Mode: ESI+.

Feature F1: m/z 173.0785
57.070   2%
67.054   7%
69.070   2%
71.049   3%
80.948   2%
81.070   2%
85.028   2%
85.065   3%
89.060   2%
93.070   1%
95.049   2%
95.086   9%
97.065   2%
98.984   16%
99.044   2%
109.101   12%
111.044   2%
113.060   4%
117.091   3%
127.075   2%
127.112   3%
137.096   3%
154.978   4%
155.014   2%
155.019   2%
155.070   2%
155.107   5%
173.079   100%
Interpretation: Tentative composition C6H14NaO4+. Retention 259 s.

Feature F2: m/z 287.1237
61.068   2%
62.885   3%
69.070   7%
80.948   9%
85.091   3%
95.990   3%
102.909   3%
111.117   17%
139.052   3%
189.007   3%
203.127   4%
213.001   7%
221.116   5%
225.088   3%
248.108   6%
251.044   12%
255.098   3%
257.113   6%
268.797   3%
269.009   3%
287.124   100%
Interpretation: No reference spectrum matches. No confident formula. Neutral losses: CH2O to 257.113, CH4O to 255.098. Fragments with one fitting formula: 111.117 C8H15+, 69.070 C5H9+. Retention 257 s.

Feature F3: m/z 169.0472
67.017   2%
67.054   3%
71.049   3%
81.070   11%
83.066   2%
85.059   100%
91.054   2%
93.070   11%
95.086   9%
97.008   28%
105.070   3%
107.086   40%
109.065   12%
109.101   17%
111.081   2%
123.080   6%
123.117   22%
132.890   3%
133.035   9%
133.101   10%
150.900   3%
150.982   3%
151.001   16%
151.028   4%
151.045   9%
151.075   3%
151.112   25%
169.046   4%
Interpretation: Tentative composition C6H10NaO4+. Much of the strong signal is not assigned to this ion. Retention 257 s.

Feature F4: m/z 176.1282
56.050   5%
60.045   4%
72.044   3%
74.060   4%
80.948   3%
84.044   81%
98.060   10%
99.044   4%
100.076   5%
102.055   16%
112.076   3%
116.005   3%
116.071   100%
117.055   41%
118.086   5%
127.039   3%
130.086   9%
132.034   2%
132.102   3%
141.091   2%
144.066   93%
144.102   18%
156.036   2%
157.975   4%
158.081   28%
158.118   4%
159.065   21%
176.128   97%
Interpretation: Ion C8H18NO3+, likely [M+H]+ of C8H17NO3; structure open. (p = 0.88). Retention 255 s.
Peak assignments: 176.128 C8H18NO3+ (precursor) | 144.102 C7H14NO2+ | 130.086 C6H12NO2+ | 118.086 C5H12NO2+ | 117.055 C5H9O3+ | 116.071 C5H10NO2+ | 102.055 C4H8NO2+ | 100.076 C5H10NO+ | 98.060 C5H8NO+ | 84.044 C4H6NO+ | 74.060 C3H8NO+ | 56.050 C3H6N+

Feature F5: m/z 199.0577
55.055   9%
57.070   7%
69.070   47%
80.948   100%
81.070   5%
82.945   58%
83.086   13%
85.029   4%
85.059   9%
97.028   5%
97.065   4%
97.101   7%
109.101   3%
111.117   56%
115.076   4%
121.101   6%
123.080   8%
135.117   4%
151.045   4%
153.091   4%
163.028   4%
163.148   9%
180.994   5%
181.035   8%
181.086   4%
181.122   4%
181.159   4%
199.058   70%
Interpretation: Tentative composition C7H12NaO5+. Much of the strong signal is not assigned to this ion. Retention 257 s.

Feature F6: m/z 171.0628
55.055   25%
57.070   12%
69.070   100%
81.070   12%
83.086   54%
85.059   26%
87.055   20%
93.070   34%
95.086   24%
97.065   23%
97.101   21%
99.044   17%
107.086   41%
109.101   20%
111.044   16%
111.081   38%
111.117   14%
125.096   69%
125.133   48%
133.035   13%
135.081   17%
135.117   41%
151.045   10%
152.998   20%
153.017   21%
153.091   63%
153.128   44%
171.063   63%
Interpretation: Ion C6H12NaO4+, likely [M+Na]+ of C6H12O4; structure open. Retention 258 s.

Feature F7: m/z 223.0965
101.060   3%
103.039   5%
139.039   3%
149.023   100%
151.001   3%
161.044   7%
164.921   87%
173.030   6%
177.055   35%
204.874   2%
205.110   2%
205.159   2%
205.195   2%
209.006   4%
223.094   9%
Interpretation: [M+H]+ of C12H14O4, probably Diethyl phthalate, CCOC(=O)c1ccccc1C(=O)OCC. (p = 0.79). Retention 259 s.
Possible structures for C12H14O4 [M+H]+ (probability): Diethyl phthalate, CCOC(=O)c1ccccc1C(=O)OCC (0.79) | other (0.21)
Peak assignments: 223.094 C12H15O4+ (precursor) | 177.055 C10H9O3+ | 149.023 C8H5O3+ | 103.039 C4H7O3+

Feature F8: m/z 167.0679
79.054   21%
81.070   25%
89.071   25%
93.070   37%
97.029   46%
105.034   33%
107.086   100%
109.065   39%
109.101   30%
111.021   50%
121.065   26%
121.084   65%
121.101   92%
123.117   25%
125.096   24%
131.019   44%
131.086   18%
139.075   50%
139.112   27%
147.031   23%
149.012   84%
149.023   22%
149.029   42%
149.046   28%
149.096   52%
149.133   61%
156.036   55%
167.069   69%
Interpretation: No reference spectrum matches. No confident formula. Fragments with one fitting formula: 97.029 C5H5O2+, 89.071 C3H9N2O+, 81.070 C6H9+. Retention 256 s.

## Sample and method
Listed for the study as a whole: Synechococcus, environmental samples
Instrument: Q Exactive HF
Study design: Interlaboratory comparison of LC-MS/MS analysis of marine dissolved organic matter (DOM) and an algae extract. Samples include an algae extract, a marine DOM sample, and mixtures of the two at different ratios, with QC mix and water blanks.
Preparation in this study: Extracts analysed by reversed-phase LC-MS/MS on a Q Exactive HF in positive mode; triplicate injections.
Method: positive mode LC-MS/MS, Q Exactive HF
Dataset: DOM Interlab-LCMS 2021 - Lab24
Accession: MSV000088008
